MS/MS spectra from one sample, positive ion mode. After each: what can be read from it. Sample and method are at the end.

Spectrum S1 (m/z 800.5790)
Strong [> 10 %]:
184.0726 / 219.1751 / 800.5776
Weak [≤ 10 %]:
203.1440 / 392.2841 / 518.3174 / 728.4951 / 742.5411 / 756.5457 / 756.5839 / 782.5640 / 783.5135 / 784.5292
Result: Tentatively the lipid PC 36:3;O (C44H82NO9P, [M+H]+). RT 344 s.
Assigned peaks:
  800.5776 = C44H83NO9P+ (precursor)
  782.5640 = C44H81NO8P+ (loss of H2O)
  742.5411 = C41H77NO8P+ (loss of C3H6O)
  219.1751 = C15H23O+
  203.1440 = C14H19O+
  184.0726 = C5H15NO4P+

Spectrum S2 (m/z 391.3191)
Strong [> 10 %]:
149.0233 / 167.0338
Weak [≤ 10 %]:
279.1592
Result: Best ion formula, uncertain: C25H43O3+. The call may need more than this one scan. RT 519 s.

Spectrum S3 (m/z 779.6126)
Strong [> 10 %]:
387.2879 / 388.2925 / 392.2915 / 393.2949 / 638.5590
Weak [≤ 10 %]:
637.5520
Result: Best ion formula, uncertain: C48H84NaO6+. This ion alone may not settle the call. RT 442 s.
Assigned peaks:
  393.2949 = C22H42NaO4+

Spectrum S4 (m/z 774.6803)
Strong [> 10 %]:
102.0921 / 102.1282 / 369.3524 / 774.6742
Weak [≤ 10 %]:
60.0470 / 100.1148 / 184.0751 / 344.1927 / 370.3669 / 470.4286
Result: By mass alone: 102.1282 C6H16N+, 102.0921 C5H12NO+. RT 639 s.

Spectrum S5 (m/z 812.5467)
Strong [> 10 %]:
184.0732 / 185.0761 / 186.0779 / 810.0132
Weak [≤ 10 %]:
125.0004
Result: C44H79NO10P+; most likely C44H78NO10P as [M+H]+. No structure assigned. Likely class: Glycerophospholipids. RT 412 s.
Assigned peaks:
  184.0732 = C5H15NO4P+
  125.0004 = C2H6O4P+

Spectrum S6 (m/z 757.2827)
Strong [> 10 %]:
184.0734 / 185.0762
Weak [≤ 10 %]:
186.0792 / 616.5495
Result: Tentative formulas, best first: C28H50N2NaO20+ (score 0.15, explains 89%). RT 379 s.

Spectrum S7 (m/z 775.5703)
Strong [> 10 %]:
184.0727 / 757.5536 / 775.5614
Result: Best ion formula, uncertain: C42H81NO9P+. The selected precursor is its M+1 isotope peak. RT 267 s.

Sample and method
Source: Mus musculus
Study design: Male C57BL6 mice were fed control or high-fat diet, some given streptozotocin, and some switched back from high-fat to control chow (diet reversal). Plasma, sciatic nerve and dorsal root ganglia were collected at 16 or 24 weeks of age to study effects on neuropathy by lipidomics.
Treatment: high-fat diet plus streptozotocin
Material: plasma
Time: 16 weeks of age
Strain: C57BL/6
Dataset: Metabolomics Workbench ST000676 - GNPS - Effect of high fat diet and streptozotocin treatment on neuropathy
